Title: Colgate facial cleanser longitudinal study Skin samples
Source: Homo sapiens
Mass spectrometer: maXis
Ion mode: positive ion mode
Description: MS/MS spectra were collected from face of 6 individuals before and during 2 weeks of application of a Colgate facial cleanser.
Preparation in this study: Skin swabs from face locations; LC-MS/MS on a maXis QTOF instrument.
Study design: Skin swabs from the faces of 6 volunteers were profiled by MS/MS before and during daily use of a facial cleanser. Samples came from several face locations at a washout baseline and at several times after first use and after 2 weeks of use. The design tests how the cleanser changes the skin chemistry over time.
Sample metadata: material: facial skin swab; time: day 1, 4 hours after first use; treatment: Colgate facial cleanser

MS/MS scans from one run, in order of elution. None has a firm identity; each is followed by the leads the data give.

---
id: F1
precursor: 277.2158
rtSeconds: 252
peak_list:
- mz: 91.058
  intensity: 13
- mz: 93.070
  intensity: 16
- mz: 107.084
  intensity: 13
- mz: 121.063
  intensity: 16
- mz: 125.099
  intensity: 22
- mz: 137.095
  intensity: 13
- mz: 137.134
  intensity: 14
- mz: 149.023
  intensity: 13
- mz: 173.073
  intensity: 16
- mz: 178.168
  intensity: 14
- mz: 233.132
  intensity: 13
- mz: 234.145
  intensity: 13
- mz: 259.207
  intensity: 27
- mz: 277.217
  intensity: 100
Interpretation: Ion formula C18H29O2+; adduct and structure open.

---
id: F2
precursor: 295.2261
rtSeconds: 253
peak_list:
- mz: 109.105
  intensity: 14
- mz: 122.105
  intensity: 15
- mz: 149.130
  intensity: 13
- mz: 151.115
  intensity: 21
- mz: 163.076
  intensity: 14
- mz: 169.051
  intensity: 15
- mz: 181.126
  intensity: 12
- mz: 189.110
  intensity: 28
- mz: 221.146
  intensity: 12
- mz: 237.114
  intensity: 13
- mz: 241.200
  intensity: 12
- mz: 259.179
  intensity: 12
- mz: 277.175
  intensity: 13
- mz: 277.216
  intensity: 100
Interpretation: Ion formula C18H31O3+; adduct and structure open. Much of the strong signal is not assigned to this ion.

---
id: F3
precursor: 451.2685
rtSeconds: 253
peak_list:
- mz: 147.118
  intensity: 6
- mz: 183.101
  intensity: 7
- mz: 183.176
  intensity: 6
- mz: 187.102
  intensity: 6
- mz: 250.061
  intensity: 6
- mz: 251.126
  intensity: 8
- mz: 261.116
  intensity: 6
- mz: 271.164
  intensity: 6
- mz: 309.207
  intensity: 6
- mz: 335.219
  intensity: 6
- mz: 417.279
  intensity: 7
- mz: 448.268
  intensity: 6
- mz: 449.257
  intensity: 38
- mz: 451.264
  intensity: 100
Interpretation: Neutral losses: H2S to 417.279. Small ions: 147.118 C11H15+. No confident formula. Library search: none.

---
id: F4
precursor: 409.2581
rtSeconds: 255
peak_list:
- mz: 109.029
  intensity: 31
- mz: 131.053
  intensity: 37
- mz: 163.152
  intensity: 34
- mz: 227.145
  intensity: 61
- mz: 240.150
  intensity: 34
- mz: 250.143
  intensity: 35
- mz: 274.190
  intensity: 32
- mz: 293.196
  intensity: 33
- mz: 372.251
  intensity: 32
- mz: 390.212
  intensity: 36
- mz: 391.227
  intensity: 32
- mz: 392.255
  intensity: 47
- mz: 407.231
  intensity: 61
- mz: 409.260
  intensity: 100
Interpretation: Best ion formula, uncertain: C23H37O6+. A better scan would help confirm this. Much of the strong signal is not assigned to this ion.

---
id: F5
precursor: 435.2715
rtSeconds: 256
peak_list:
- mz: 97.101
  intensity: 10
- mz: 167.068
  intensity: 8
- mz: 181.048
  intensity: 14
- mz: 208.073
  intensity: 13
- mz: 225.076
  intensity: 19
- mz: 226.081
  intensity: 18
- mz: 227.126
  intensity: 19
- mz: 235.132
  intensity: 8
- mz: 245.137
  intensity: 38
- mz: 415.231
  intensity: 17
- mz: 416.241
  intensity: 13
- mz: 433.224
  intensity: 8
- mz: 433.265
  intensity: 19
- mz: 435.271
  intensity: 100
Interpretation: Best ion formula, uncertain: C25H39O6+. A better scan would help confirm this.

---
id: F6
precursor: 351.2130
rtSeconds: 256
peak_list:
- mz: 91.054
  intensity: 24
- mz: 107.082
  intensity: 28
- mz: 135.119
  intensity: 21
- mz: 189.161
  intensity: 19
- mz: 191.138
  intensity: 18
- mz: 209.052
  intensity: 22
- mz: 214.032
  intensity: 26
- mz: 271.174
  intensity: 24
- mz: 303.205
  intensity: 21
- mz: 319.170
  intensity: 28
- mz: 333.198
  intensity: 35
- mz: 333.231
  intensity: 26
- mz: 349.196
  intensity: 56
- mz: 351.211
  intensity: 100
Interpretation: Neutral losses: C6H10O5 to 189.161. Small ions: 91.054 C7H7+. No confident formula. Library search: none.

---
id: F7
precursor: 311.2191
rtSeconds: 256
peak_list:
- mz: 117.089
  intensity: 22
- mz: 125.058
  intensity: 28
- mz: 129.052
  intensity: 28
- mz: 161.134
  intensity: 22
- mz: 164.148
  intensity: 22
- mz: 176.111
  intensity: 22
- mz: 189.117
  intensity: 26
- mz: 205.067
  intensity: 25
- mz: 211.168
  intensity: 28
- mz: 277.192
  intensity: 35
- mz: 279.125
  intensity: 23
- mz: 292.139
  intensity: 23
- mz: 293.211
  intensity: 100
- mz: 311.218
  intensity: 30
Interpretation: Best ion formula, uncertain: C18H31O4+. A better scan would help confirm this. Much of the strong signal is not assigned to this ion.

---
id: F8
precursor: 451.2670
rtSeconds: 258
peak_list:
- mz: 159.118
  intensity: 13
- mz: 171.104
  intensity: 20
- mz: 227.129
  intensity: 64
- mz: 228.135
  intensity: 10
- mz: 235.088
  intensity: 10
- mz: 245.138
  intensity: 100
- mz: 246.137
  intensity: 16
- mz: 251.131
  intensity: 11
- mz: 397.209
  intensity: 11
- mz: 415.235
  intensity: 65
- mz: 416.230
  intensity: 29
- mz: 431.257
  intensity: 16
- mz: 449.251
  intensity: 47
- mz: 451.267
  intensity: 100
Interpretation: Neutral losses: H2O + NH3 to 416.230. Small ions: 159.118 C12H15+. No confident formula. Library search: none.

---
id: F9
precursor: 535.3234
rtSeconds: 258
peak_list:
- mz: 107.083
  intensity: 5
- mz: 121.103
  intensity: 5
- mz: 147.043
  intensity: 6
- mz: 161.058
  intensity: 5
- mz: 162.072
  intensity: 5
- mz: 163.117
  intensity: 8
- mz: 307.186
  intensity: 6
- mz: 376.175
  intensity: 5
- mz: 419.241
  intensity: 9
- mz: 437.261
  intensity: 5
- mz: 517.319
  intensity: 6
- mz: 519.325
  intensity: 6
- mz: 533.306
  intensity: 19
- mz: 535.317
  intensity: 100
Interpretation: No confident formula. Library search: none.

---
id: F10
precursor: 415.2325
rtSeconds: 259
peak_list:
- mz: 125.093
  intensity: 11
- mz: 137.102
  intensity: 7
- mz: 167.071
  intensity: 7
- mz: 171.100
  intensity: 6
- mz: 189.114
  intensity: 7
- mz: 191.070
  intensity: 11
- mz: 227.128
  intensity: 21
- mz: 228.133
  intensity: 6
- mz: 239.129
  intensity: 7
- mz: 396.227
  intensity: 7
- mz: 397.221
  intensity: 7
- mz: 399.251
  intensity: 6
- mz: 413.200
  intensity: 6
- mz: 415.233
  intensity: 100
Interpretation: Best ion formula, uncertain: C21H35O8+. Possibly formed in the source.

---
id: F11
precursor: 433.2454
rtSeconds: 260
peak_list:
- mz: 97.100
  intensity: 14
  annotation: "C7H13+"
- mz: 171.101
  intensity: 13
  annotation: "C9H15O3+"
- mz: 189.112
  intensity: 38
  annotation: "C9H17O4+"
- mz: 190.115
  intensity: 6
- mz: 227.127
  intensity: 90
  annotation: "C12H19O4+"
- mz: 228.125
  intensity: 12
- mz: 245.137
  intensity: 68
  annotation: "C12H21O5+"
- mz: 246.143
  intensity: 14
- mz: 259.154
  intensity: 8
  annotation: "C13H23O5+"
- mz: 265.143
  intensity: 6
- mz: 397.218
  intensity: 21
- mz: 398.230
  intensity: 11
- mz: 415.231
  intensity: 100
  annotation: "C21H35O8+ loss of H2O"
- mz: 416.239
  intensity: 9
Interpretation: Best ion formula, uncertain: C21H37O9+.

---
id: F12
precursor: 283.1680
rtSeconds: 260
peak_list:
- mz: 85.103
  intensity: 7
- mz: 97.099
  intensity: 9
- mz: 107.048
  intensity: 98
  annotation: "C7H7O+"
- mz: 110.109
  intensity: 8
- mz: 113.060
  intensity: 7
  annotation: "C6H9O2+"
- mz: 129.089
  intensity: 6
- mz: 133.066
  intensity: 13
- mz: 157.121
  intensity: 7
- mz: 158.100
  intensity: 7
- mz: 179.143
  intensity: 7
  annotation: "C12H19O+"
- mz: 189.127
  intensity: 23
  annotation: "C13H17O+ loss of C6H6O"
- mz: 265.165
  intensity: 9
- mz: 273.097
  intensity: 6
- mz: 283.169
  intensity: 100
  annotation: "C19H23O2+ (precursor)"
Interpretation: Ion C19H23O2+, likely [M+H]+ of C19H22O2; structure open.

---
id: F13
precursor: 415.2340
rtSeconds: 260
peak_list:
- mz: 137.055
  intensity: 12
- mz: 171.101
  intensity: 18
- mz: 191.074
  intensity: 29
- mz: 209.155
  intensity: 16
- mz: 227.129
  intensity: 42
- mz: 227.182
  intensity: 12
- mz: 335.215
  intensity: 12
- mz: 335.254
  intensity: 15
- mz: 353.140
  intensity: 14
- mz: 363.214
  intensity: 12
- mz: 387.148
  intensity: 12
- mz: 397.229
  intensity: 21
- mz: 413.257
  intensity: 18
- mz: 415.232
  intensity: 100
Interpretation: Best ion formula, uncertain: C21H35O8+. This ion alone may not settle the call.

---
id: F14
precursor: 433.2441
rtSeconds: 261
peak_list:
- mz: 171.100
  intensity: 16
  annotation: "C9H15O3+"
- mz: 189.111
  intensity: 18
  annotation: "C9H17O4+"
- mz: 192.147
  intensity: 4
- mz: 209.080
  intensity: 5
  annotation: "C11H13O4+"
- mz: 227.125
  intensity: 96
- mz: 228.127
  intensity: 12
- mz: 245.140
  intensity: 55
  annotation: "C12H21O5+"
- mz: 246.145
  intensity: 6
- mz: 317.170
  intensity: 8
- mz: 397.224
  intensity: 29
  annotation: "C21H33O7+ loss of 2 H2O"
- mz: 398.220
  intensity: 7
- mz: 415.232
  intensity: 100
  annotation: "C21H35O8+ loss of H2O"
- mz: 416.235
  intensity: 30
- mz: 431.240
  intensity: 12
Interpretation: Best ion formula, uncertain: C21H37O9+.

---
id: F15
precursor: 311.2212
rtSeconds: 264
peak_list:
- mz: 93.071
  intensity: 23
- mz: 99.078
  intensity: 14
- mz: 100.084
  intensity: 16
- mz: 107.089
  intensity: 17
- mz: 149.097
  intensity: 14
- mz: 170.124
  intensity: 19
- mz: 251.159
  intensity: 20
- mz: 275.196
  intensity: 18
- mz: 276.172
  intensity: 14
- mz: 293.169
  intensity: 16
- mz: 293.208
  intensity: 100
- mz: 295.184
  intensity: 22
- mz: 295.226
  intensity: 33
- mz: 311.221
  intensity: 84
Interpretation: Ion C18H31O4+, likely [M+H]+ of C18H30O4; structure open.

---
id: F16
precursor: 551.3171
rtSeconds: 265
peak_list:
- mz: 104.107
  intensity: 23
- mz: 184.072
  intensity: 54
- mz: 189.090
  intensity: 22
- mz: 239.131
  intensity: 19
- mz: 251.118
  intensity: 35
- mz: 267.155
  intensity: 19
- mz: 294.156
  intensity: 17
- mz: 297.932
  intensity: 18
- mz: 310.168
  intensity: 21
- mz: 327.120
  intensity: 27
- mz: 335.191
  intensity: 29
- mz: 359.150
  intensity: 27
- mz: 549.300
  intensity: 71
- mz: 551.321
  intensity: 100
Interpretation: Small ions: 104.107 C5H14NO+. No confident formula. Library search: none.

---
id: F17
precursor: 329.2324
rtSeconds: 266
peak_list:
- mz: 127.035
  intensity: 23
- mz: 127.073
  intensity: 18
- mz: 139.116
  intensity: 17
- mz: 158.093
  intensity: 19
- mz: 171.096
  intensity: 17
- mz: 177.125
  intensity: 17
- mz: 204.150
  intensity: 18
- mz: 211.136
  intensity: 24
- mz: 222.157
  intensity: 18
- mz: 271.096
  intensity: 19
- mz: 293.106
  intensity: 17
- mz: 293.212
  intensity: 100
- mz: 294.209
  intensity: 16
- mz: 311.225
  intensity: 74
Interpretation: Best ion formula, uncertain: C18H33O5+. Much of the strong signal is not assigned to this ion.

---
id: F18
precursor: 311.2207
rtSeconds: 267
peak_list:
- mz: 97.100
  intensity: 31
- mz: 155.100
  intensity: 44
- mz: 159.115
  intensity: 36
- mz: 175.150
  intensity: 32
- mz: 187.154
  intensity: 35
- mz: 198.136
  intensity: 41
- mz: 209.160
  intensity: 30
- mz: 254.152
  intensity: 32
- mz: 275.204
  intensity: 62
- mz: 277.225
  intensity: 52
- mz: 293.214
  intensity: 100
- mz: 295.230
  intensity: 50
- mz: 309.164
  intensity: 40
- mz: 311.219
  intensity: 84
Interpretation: Best ion formula, uncertain: C18H31O4+. Much of the strong signal is not assigned to this ion.

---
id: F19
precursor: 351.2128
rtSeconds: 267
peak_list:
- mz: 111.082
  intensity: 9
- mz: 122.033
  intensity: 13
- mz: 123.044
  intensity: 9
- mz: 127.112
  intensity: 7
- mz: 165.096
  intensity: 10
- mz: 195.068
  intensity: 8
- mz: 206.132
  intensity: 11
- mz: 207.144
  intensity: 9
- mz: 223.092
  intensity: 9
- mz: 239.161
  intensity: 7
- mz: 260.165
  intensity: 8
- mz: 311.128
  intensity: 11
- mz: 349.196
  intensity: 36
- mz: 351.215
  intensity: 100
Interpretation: Best ion formula, uncertain: C20H31O5+. A better scan would help confirm this.

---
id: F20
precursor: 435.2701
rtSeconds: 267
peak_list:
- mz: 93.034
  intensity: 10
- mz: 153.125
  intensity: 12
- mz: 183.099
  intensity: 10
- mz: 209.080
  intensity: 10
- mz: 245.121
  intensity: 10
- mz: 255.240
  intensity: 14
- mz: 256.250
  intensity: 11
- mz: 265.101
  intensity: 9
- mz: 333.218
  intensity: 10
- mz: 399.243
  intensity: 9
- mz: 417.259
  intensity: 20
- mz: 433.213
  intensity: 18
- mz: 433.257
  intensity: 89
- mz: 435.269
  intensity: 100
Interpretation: Neutral losses: H2O to 417.259. Small ions: 93.034 C6H5O+. No confident formula. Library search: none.

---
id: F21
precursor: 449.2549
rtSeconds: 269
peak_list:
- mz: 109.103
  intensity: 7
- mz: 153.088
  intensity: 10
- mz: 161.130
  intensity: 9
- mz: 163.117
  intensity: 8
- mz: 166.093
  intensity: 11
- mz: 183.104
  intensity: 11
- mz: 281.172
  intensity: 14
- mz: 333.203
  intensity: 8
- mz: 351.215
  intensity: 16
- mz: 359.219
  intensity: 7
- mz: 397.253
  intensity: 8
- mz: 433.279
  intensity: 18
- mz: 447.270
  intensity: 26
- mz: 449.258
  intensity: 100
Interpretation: No confident formula. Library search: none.

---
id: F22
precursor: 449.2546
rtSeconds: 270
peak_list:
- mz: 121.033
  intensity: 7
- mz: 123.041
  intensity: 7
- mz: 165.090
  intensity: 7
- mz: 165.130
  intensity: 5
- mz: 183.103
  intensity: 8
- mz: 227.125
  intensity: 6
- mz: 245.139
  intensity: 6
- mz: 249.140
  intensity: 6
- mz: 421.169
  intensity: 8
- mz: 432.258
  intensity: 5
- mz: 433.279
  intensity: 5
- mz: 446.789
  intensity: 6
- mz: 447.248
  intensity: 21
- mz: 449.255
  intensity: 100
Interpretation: Best ion formula, uncertain: C20H42NaO7S+. This spectrum alone may not be enough to confirm it.

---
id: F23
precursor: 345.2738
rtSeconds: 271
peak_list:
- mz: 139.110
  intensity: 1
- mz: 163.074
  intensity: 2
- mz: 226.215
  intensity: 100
  annotation: "C14H28NO+"
- mz: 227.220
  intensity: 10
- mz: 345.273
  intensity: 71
  annotation: "C18H37N2O4+ (precursor)"
Interpretation: [M+H]+ of C18H36N2O4; probably CCCCCCCCCCCC(=O)NCCN(CCO)CC(=O)O or a near isomer.
Ranked candidates for C18H36N2O4 [M+H]+: CCCCCCCCCCCC(=O)NCCN(CCO)CC(=O)O (0.70); something else (0.30)

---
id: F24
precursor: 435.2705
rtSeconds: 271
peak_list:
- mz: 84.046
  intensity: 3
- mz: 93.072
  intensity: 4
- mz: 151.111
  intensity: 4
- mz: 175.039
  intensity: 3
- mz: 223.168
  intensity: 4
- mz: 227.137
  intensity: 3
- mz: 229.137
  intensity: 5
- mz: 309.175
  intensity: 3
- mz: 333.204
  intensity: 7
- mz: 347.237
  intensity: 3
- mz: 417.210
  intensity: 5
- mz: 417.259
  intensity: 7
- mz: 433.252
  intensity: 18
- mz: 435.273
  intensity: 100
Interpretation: Best ion formula, uncertain: C25H39O6+. A better scan would help confirm this.

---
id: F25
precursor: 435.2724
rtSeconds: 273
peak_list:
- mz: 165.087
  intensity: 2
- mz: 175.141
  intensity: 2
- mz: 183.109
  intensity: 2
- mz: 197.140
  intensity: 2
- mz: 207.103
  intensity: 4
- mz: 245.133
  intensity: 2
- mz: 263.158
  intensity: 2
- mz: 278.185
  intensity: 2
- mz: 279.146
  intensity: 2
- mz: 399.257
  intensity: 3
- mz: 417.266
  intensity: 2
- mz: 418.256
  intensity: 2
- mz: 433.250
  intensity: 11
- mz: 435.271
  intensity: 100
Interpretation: Best ion formula, uncertain: C25H39O6+. A better scan would help confirm this.

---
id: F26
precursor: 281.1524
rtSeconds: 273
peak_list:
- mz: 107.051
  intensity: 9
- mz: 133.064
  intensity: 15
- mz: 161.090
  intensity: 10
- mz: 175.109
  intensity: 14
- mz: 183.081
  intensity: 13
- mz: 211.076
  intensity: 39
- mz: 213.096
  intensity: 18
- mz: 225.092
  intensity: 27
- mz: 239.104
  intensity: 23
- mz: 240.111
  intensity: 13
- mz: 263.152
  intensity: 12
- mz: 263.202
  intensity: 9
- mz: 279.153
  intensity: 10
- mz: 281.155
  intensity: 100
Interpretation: Ion C19H21O2+, likely [M+H]+ of C19H20O2; structure open.

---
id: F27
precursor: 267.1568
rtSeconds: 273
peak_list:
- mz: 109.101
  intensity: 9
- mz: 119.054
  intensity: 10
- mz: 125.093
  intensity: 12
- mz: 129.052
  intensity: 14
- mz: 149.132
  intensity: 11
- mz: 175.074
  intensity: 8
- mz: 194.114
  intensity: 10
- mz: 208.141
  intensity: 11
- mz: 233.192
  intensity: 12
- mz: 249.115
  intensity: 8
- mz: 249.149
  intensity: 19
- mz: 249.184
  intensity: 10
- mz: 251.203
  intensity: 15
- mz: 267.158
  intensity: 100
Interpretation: Best ion formula, uncertain: C13H24NaO4+. A better scan would help confirm this.

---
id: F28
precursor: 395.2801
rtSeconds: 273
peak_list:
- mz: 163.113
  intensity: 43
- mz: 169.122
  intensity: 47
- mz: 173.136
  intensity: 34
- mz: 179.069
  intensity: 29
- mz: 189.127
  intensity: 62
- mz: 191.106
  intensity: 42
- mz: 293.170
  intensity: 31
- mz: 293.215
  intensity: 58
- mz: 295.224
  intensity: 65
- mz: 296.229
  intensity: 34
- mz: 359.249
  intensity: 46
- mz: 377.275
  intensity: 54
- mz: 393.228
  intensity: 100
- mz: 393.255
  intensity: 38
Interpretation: Best ion formula, uncertain: C23H39O5+. A better scan would help confirm this. Much of the strong signal is not assigned to this ion.

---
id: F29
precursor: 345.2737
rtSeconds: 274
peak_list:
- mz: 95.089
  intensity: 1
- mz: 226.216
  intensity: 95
  annotation: "C14H28NO+"
- mz: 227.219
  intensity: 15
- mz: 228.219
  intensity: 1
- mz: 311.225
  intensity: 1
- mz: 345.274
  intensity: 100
  annotation: "C18H37N2O4+ (precursor)"
Interpretation: [M+H]+ of C18H36N2O4; probably CCCCCCCCCCCC(=O)NCCN(CCO)CC(=O)O or a near isomer. Likely class: Carboxylic acids and derivatives.
Ranked candidates for C18H36N2O4 [M+H]+: CCCCCCCCCCCC(=O)NCCN(CCO)CC(=O)O (0.70); something else (0.30)
